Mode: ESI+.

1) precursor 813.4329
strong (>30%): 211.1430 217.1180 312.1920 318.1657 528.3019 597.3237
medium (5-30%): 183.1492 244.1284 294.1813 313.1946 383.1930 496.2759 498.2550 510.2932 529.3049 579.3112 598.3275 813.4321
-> Ion C36H61N8O13+, likely [M+H]+ of C36H60N8O13; structure open. RT 205 s.
Peak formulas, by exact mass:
  183.1492: C10H19N2O+
  211.1430: C11H19N2O2+
  294.1813: C15H24N3O3+
  813.4321: C36H61N8O13+ precursor

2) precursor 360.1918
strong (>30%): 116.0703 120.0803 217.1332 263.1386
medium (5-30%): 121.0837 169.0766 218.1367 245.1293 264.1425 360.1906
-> Tentatively Pro-Phe-Pro, O=C(NC(Cc1ccccc1)C(=O)N1CCCC1C(=O)O)C1CCCN1 or a related isomer (C19H25N3O4, [M+H]+). Likely class: Polypeptides. RT 176 s.
Peak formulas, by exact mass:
  116.0703: C5H10NO2+
  120.0803: C8H10N+
  169.0766: C11H9N2+
  217.1332: C13H17N2O+
  245.1293: C14H17N2O2+
  263.1386: C14H19N2O3+ loss of C5H7NO
  360.1906: C19H26N3O4+ precursor
Ranked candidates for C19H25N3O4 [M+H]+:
  Pro-Phe-Pro, O=C(NC(Cc1ccccc1)C(=O)N1CCCC1C(=O)O)C1CCCN1, p=0.58
  Phe-Pro-Pro, NC(Cc1ccccc1)C(=O)N1CCCC1C(=O)N1CCCC1C(=O)O, p=0.08
  not listed, p=0.34

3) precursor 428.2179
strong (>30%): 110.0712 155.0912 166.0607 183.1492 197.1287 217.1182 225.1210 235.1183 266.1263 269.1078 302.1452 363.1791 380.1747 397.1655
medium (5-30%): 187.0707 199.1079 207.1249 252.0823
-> Unassigned. RT 174 s.

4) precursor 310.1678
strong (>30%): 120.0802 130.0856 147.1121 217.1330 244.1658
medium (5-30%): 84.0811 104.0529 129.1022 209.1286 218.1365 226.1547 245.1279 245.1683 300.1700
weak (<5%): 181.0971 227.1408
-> Small ions: 120.0802 C8H10N+, 84.0811 C5H10N+. Often a marker: 120.0802 (phenylalanine immonium); isomers are possible. RT 188 s.

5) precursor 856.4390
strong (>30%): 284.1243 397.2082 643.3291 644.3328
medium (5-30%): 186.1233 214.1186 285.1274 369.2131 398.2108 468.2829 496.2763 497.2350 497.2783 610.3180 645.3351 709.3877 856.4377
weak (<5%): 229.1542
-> Ion C37H62N9O14+, likely [M+H]+ of C37H61N9O14; structure open. Likely class: Carboxylic acids and derivatives. RT 206 s.
Peak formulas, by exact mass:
  186.1233: C8H16N3O2+
  214.1186: C9H16N3O3+
  229.1542: C11H21N2O3+
  856.4377: C37H62N9O14+ precursor
Ranked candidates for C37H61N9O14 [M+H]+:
  CCC(C)C(NC(=O)C(CCC(=O)O)NC(=O)CNC(=O)C1CCCN1C(=O)C(NC(=O)C(N)CC(N)=O)C(C)C)C(=O)NC(C(=O)NC(CCC(=O)O)C(=O)O)C(C)C (in silico), p=0.07
  CC(C)CC(NC(=O)C(CCC(=O)O)NC(=O)CNC(=O)C1CCCN1C(=O)C(NC(=O)C(N)CC(N)=O)C(C)C)C(=O)NC(C(=O)NC(CCC(=O)O)C(=O)O)C(C)C (in silico), p=0.04
  not listed, p=0.89

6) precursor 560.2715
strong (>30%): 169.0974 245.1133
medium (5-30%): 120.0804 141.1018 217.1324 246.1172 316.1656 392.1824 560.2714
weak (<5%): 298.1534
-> [M+H]+ of C27H37N5O8; probably CC(N)C(=O)N1CCCC1C(=O)NC(Cc1ccccc1)C(=O)N1CCCC1C(=O)NC(CCC(=O)O)C(=O)O or a near isomer. Likely class: Polypeptides. RT 198 s.
Peak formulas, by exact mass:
  120.0804: C8H10N+
  141.1018: C7H13N2O+
  169.0974: C8H13N2O2+
  217.1324: C13H17N2O+
  245.1133: C10H17N2O5+
  298.1534: C17H20N3O2+
  560.2714: C27H38N5O8+ precursor
Ranked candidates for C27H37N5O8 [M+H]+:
  CC(N)C(=O)N1CCCC1C(=O)NC(Cc1ccccc1)C(=O)N1CCCC1C(=O)NC(CCC(=O)O)C(=O)O, p=0.78
  not listed, p=0.22

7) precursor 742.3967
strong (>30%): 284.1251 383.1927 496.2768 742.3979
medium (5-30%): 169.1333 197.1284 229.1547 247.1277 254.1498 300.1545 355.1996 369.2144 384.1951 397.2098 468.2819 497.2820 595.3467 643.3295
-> Tentatively CCC(C)C(NC(=O)C(CCC(=O)O)NC(=O)CNC(=O)C1CCCN1C(=O)C(N)C(C)C)C(=O)NC(C(=O)NC(CCC(=O)O)C(=O)O)C(C)C or a related isomer (C33H55N7O12, [M+H]+). RT 199 s.
Peak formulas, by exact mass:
  169.1333: C9H17N2O+
  197.1284: C10H17N2O2+
  229.1547: C11H21N2O3+
  254.1498: C12H20N3O3+
  355.1996: C21H27N2O3+
  643.3295: C28H47N6O11+ loss of C5H9NO
  742.3979: C33H56N7O12+ precursor
Ranked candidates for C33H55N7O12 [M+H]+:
  CCC(C)C(NC(=O)C(CCC(=O)O)NC(=O)CNC(=O)C1CCCN1C(=O)C(N)C(C)C)C(=O)NC(C(=O)NC(CCC(=O)O)C(=O)O)C(C)C, p=0.62
  CC(C)CC(NC(=O)C(CCC(=O)O)NC(=O)CNC(=O)C1CCCN1C(=O)C(N)C(C)C)C(=O)NC(C(=O)NC(CCC(=O)O)C(=O)O)C(C)C (in silico), p=0.03
  not listed, p=0.35

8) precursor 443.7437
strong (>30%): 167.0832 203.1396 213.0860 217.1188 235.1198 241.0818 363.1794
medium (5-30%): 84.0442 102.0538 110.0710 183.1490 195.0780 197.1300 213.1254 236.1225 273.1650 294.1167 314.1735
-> Small ions: 102.0538 C4H8NO2+, 84.0442 C4H6NO+. Often a marker: 84.0442 (glutamate or glutamine fragment); isomers are possible. RT 163 s.

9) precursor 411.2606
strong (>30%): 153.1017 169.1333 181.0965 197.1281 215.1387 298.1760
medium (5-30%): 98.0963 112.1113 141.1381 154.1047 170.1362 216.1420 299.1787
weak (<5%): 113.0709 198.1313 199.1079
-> Ion C20H35N4O5+, likely [M+H]+ of C20H34N4O5; structure open. RT 187 s.
Peak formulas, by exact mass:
  98.0963: C6H12N+
  112.1113: C7H14N+
  113.0709: C5H9N2O+
  141.1381: C8H17N2+
  153.1017: C8H13N2O+
  169.1333: C9H17N2O+
  181.0965: C9H13N2O2+
  197.1281: C10H17N2O2+
  199.1079: C9H15N2O3+
  215.1387: C10H19N2O3+
  298.1760: C14H24N3O4+

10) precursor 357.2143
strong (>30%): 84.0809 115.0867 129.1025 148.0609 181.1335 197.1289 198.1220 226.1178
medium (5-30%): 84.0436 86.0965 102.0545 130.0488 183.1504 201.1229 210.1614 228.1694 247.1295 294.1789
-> Tentative composition C16H29N4O5+. RT 168 s.
Peak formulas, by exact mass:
  84.0436: C4H6NO+
  84.0809: C5H10N+
  86.0965: C5H12N+
  102.0545: C4H8NO2+
  115.0867: C5H11N2O+
  129.1025: C6H13N2O+
  130.0488: C5H8NO3+
  148.0609: C5H10NO4+
  181.1335: C10H17N2O+
  197.1289: C10H17N2O2+
  198.1220: C9H16N3O2+
  201.1229: C9H17N2O3+
  226.1178: C10H16N3O3+
  228.1694: C11H22N3O2+
  247.1295: C10H19N2O5+
  294.1789: C15H24N3O3+ loss of CH5NO2

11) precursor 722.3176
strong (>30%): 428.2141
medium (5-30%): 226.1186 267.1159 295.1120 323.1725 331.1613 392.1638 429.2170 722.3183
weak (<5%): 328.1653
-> Ion C32H48N7O10S+, likely [M+H]+ of C32H47N7O10S; structure open. A better scan would help confirm this. RT 201 s.
Peak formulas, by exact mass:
  226.1186: C10H16N3O3+
  722.3183: C32H48N7O10S+ precursor
Ranked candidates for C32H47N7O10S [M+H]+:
  CS(=O)CCC(N)C(=O)NC(Cc1ccccc1)C(=O)N1CCCC1C(=O)N1CCCC1C(=O)NC(CCC(N)=O)C(=O)NC(CO)C(=O)O (in silico), p=0.14
  not listed, p=0.86

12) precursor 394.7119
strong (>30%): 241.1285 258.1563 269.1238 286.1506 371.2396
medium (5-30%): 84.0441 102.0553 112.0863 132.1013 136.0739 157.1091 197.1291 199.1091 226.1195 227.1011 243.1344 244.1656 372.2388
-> Small ions: 102.0553 C4H8NO2+, 84.0441 C4H6NO+. Often a marker: 84.0441 (glutamate or glutamine fragment); isomers are possible. RT 191 s.

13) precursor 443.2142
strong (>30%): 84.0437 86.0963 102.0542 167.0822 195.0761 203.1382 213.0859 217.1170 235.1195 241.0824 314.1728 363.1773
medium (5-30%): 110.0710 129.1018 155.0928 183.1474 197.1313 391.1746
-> Tentative composition C19H31N4O8+. RT 164 s.
Peak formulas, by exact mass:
  84.0437: C4H6NO+
  86.0963: C5H12N+
  102.0542: C4H8NO2+
  110.0710: C5H8N3+
  129.1018: C6H13N2O+
  155.0928: C6H11N4O+
  167.0822: C8H11N2O2+
  183.1474: C10H19N2O+
  195.0761: C9H11N2O3+
  197.1313: C15H17+
  203.1382: C9H19N2O3+
  213.0859: C9H13N2O4+
  217.1170: C9H17N2O4+
  241.0824: C10H13N2O5+

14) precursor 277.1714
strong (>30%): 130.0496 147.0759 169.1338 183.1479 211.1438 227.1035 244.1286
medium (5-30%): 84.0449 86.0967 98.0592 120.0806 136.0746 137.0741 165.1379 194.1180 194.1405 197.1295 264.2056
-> Small ions: 165.1379 C10H17N2+, 120.0806 C8H10N+, 86.0967 C5H12N+, 84.0449 C4H6NO+. Often a marker: 120.0806 (phenylalanine immonium), 84.0449 (glutamate or glutamine fragment); isomers are possible. RT 185 s.

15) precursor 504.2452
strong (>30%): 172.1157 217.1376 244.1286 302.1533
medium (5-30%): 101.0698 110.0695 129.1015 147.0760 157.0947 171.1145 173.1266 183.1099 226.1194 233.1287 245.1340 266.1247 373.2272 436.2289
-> Small ions: 101.0698 C4H9N2O+. RT 179 s.

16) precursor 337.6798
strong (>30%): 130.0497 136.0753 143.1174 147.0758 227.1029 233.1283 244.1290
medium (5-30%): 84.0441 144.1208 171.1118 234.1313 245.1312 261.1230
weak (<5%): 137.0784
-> Small ions: 130.0497 C5H8NO3+, 84.0441 C4H6NO+. RT 180 s.

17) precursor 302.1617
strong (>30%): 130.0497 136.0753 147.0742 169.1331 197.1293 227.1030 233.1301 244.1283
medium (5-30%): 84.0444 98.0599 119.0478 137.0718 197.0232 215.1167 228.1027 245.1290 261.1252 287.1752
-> Small ions: 130.0497 C5H8NO3+, 84.0444 C4H6NO+. RT 165 s.

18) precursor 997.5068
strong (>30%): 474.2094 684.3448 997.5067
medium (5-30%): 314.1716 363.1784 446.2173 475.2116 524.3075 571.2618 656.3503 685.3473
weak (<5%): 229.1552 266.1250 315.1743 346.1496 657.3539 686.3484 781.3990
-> Ion C46H69N12O13+, likely [M+H]+ of C46H68N12O13; structure open. RT 198 s.
Peak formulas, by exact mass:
  229.1552: C11H21N2O3+
  266.1250: C11H16N5O3+
  997.5067: C46H69N12O13+ precursor
Ranked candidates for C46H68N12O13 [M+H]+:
  CC(C)CC(NC(=O)C1CCCN1C(=O)C(CCC(N)=O)NC(=O)C(Cc1cnc[nH]1)NC(=O)C1CCCN1C(=O)C1CCC(=O)N1)C(=O)N1CCCC1C(=O)N1CCCC1C(=O)NC(C(=O)O)C(C)O (in silico), p=0.08
  CCC(C)C(NC(=O)C1CCCN1C(=O)C(CCC(N)=O)NC(=O)C(Cc1cnc[nH]1)NC(=O)C1CCCN1C(=O)C1CCC(=O)N1)C(=O)N1CCCC1C(=O)N1CCCC1C(=O)NC(C(=O)O)C(C)O (in silico), p=0.03
  not listed, p=0.89

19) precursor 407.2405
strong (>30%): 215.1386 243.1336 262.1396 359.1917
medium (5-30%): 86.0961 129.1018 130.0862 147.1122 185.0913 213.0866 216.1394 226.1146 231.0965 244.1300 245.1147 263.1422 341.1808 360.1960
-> Small ions: 86.0961 C5H12N+. Often a marker: 86.0961 (leucine or isoleucine immonium); isomers are possible. RT 197 s.

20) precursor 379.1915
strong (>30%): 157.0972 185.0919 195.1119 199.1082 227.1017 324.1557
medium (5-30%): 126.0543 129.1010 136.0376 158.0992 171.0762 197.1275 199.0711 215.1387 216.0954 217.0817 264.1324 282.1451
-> Tentative composition C16H28N4NaO5+. This ion alone may not settle the call. RT 170 s.
Peak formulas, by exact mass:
  126.0543: C6H8NO2+
  129.1010: C6H13N2O+
  197.1275: C10H17N2O2+
  324.1557: C15H22N3O5+ loss of CH6NNa

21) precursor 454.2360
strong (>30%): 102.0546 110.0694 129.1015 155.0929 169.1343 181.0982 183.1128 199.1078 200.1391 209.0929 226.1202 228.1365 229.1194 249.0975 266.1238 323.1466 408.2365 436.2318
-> Small ions: 169.1343 C9H17N2O+, 102.0546 C4H8NO2+. RT 187 s.

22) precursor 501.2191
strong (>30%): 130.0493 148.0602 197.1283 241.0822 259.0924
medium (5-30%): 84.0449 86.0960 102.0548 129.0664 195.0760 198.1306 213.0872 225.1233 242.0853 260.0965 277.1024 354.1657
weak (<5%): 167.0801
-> Ion C21H33N4O10+, likely [M+H]+ of C21H32N4O10; structure open. Likely class: Polypeptides. RT 173 s.
Peak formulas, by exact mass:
  84.0449: C4H6NO+
  86.0960: C5H12N+
  102.0548: C4H8NO2+
  129.0664: C5H9N2O2+
  130.0493: C5H8NO3+
  148.0602: C5H10NO4+
  167.0801: C8H11N2O2+
  195.0760: C9H11N2O3+
  197.1283: C10H17N2O2+
  213.0872: C9H13N2O4+
  225.1233: C11H17N2O3+
  241.0822: C10H13N2O5+
  259.0924: C10H15N2O6+
  277.1024: C10H17N2O7+
  354.1657: C16H24N3O6+
Ranked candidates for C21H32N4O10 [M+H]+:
  CC(C)CC(NC(=O)C1CCC(=O)N1)C(=O)NC(CCC(=O)O)C(=O)NC(CCC(=O)O)C(=O)O (in silico), p=0.08
  CCC(C)C(NC(=O)C1CCC(=O)N1)C(=O)NC(CCC(=O)O)C(=O)NC(CCC(=O)O)C(=O)O (in silico), p=0.07
  not listed, p=0.85

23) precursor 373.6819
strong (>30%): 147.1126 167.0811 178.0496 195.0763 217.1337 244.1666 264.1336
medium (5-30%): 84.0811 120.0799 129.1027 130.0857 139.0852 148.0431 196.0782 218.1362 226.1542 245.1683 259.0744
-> Small ions: 129.1027 C6H13N2O+, 84.0811 C5H10N+. RT 193 s.

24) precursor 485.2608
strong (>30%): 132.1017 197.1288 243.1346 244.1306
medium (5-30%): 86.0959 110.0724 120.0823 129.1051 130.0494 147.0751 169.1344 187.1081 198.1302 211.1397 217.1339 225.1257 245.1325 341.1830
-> Ion formula C22H37N4O8+; adduct and structure open. A better scan would help confirm this. RT 162 s.
Peak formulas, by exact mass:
  86.0959: C5H12N+
  130.0494: C5H8NO3+
  132.1017: C6H14NO2+
  147.0751: C5H11N2O3+
  187.1081: C8H15N2O3+
  197.1288: C10H17N2O2+
  211.1397: C6H19N4O4+
  217.1339: C13H17N2O+
  225.1257: C16H17O+
  243.1346: C11H19N2O4+

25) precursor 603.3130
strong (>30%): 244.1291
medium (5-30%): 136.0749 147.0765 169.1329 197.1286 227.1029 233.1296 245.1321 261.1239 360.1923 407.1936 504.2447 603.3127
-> [M+H]+ of C29H42N6O8; probably CC(C)C(N)C(=O)N1CCCC1C(=O)NC(Cc1ccc(O)cc1)C(=O)N1CCCC1C(=O)NC(CCC(N)=O)C(=O)O or a near isomer. Likely class: Polypeptides. RT 163 s.
Peak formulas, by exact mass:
  136.0749: C8H10NO+
  147.0765: C5H11N2O3+
  169.1329: C9H17N2O+
  197.1286: C10H17N2O2+
  244.1291: C10H18N3O4+
  261.1239: C14H17N2O3+
  504.2447: C24H34N5O7+ loss of C5H9NO
  603.3127: C29H43N6O8+ precursor
Ranked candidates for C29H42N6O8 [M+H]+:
  CC(C)C(N)C(=O)N1CCCC1C(=O)NC(Cc1ccc(O)cc1)C(=O)N1CCCC1C(=O)NC(CCC(N)=O)C(=O)O, p=0.80
  not listed, p=0.20

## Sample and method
Sample origin: Staphylococcus aureus
Mass spectrometer: impact
Study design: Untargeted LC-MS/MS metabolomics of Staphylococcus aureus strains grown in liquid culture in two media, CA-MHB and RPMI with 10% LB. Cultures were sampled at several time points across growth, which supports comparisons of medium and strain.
Method: positive polarity, MS2
Medium: CA-MHB
Strain: TCH1516
Time: 4.0 h
Dataset: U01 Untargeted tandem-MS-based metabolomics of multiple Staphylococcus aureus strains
